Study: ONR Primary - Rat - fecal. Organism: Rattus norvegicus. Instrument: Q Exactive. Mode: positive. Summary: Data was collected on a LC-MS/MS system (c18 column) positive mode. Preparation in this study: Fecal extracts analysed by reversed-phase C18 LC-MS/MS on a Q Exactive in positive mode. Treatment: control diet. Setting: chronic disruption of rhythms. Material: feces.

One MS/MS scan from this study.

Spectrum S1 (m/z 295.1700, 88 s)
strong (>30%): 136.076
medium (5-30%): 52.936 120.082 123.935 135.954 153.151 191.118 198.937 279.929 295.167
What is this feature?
Fragments with one fitting formula: 120.082 C8H10N+.
